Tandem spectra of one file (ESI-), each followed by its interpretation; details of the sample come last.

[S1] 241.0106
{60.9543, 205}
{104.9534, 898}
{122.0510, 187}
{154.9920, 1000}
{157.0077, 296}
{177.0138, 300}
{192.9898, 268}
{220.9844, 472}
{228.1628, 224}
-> Ion formula probably C6H4F7O2-. A better scan would help confirm this. The spectrum may be mixed. Eluted at 523 s. CE 35.

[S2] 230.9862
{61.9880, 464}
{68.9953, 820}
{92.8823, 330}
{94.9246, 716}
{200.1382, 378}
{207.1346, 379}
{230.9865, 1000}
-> Likely inorganic or metal-containing ion. A better scan would help confirm this. (p = 0.78). Eluted at 520 s. CE 35.

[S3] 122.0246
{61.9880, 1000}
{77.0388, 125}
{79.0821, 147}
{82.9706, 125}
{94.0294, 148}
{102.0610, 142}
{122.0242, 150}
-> Ion formula probably C6H4NO2-. A better scan would help confirm this. Some main peaks are unassigned, so the spectrum may be mixed. Eluted at 518 s. CE 35.

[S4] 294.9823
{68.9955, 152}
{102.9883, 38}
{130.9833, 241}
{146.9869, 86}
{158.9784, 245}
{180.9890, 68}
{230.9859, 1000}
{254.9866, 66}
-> Likely inorganic or metal-containing ion. (p = 0.80). Eluted at 518 s. CE 35.

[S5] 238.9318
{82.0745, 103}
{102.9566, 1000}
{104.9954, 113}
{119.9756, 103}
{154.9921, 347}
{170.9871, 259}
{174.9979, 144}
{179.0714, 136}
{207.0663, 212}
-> Likely salt cluster ion: C3H3O6ClNa3-. A better scan would help confirm this. (p = 0.93). Eluted at 516 s. CE 35.

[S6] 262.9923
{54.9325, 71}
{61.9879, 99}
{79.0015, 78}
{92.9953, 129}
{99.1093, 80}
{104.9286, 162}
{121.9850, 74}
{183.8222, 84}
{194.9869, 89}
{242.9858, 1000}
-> Likely inorganic or metal-containing ion. (p = 0.80). Eluted at 523 s. CE 35.

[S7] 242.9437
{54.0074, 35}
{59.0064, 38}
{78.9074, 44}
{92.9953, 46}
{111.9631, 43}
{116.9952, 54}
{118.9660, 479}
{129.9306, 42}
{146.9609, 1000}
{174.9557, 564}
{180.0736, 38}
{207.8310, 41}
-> Likely inorganic or metal-containing ion. A better scan would help confirm this. (p = 0.78). Eluted at 520 s. CE 35.

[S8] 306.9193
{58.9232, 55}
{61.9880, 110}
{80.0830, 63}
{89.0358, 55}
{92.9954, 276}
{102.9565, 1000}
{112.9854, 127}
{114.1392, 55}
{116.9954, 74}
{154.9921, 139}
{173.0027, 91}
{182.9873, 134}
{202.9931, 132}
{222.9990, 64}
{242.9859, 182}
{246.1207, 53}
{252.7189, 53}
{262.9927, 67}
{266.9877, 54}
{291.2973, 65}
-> Likely salt cluster ion: C4H4O8ClNa4-. (p = 0.85) The spectrum may be mixed. Eluted at 515 s. CE 35.

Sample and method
Organism or sample type: Vibrio cholerae
MS platform: Thermo Fusion Orbitrap
Material: bacterial cells
Method: rp neg
Strain: N16961 background
Run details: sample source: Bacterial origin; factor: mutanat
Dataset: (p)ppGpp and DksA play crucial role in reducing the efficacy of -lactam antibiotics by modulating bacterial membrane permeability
